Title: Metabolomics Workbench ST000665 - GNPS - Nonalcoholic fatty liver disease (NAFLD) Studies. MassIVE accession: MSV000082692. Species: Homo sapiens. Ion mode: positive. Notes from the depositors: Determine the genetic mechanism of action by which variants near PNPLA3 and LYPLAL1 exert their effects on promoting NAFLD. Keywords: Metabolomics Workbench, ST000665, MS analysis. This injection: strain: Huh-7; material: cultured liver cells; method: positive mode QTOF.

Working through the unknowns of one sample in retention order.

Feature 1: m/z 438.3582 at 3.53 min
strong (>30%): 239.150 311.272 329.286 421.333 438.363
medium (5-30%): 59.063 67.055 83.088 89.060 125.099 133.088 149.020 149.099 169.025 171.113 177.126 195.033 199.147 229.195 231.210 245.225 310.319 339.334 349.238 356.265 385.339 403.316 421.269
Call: Precursor loses NH3 to 421.333. Low-mass fragments fit 89.060 C4H9O2+, 67.055 C5H7+.

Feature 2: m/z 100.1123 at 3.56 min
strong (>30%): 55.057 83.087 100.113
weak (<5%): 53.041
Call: Precursor loses NH3 to 83.087. The ion is C6H14N+. Possibly formed in the source.

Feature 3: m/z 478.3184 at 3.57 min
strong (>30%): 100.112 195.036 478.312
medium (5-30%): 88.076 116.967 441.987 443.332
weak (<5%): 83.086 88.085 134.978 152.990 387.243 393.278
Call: Low-mass fragments fit 100.112 C6H14N+, 88.076 C4H10NO+.

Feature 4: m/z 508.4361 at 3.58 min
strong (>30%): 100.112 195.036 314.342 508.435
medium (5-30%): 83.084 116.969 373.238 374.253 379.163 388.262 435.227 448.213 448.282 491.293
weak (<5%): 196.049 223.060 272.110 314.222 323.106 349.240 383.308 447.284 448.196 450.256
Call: Best ion formula, uncertain: C31H58NO4+.

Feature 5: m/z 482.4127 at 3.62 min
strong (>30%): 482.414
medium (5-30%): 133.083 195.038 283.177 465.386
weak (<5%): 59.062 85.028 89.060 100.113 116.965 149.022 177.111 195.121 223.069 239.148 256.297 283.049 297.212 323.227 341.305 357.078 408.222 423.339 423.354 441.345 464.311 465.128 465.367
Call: Precursor loses NH3 to 465.386. Low-mass fragments fit 89.060 C4H9O2+.

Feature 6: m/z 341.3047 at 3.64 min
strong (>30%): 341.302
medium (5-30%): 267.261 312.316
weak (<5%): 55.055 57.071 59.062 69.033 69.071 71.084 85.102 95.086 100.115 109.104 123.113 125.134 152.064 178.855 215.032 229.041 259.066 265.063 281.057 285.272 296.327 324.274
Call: Low-mass fragments fit 95.086 C7H11+, 85.102 C6H13+, 69.071 C5H9+, 55.055 C4H7+.

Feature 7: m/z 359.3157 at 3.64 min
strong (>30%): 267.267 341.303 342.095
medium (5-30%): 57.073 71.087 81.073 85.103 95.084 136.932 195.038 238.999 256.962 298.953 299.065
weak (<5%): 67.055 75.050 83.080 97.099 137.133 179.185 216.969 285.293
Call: The ion is C21H43O4+. A better scan would help confirm this.

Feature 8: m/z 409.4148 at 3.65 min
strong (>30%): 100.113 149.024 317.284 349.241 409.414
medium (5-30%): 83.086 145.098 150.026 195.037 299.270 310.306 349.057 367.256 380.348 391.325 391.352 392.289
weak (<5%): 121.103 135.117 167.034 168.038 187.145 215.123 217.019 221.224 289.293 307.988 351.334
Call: Low-mass fragments fit 100.113 C6H14N+, 83.086 C6H11+.
